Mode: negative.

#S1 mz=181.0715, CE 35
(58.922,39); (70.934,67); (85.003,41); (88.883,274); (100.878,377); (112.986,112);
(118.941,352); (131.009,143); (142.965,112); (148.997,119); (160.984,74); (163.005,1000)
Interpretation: Best ion formula, uncertain: C6H13O6-. A better scan would help confirm this. Some main peaks are unassigned, so the spectrum may be mixed. RT = 16.9 min

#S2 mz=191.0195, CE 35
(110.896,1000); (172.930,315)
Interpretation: Ion formula C6H7O7-; adduct and structure open. A better scan would help confirm this. Some main peaks are unassigned, so the spectrum may be mixed. RT = 16.4 min

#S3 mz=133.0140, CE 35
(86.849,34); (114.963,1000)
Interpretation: Best ion formula, uncertain: C4H5O5-. Some main peaks are unassigned, so the spectrum may be mixed. RT = 16.4 min

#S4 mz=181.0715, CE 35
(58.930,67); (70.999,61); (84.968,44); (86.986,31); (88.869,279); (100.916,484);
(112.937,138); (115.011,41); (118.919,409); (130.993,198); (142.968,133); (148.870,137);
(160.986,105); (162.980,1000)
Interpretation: Best ion formula, uncertain: C6H13O6-. Some main peaks are unassigned, so the spectrum may be mixed. RT = 16.3 min

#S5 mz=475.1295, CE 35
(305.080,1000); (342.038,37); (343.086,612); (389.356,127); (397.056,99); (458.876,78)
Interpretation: Losses from the precursor: C5H8O4 to 343.086. Candidate ion formulas, none certain: C21H23N4O7S- 0.11. RT = 16.4 min

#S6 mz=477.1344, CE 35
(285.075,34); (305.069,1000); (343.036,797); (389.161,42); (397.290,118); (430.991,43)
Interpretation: Candidate ion formulas, none certain: C22H25N2O8S- 0.14. The spectrum may be mixed. RT = 16.5 min

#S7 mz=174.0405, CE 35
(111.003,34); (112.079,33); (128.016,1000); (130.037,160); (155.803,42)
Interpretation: Best ion formula, uncertain: C6H8NO5-. Some main peaks are unassigned, so the spectrum may be mixed. RT = 17.3 min

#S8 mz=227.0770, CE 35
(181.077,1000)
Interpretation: Best ion formula, uncertain: C7H15O8-. This ion alone may not settle the call. Some main peaks are unassigned, so the spectrum may be mixed. RT = 17.2 min

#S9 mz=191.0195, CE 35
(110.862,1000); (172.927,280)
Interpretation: Ion formula C6H7O7-; adduct and structure open. A better scan would help confirm this. Some main peaks are unassigned, so the spectrum may be mixed. RT = 17.1 min

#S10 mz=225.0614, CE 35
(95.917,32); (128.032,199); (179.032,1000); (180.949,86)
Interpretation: Ion formula C7H13O8-; adduct and structure open. A better scan would help confirm this. Some main peaks are unassigned, so the spectrum may be mixed. RT = 16.7 min

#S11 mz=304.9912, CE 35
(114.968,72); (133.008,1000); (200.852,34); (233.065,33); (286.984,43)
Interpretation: Reads as inorganic or metal-containing ion. A better scan would help confirm this. RT = 16.9 min

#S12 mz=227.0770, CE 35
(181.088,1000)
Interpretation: Best ion formula, uncertain: C7H15O8-. This ion alone may not settle the call. Some main peaks are unassigned, so the spectrum may be mixed. RT = 17.1 min

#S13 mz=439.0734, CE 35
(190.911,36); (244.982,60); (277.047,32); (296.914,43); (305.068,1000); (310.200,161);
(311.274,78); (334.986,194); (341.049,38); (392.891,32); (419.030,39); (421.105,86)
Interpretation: Candidate ion formulas, none certain: C23H14F3N2O2S- 0.43. RT = 16.9 min

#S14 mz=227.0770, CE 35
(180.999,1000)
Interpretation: Best ion formula, uncertain: C7H15O8-. This ion alone may not settle the call. Some main peaks are unassigned, so the spectrum may be mixed. The spectrum may be mixed. RT = 17.1 min

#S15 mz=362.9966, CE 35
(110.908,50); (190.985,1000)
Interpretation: Reads as inorganic or metal-containing ion. RT = 16.7 min

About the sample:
Listed for the study as a whole: Petroselinum crispum, blank sample
Acquired on: LTQ-FT (Thermo Fisher Scientific)
Sample metadata: cultivar: Paramount; tissue: root; organism: Petroselinum crispum; treatment: cultivation shelf grown
Data set: LC-MS analysis of parsley
Accession: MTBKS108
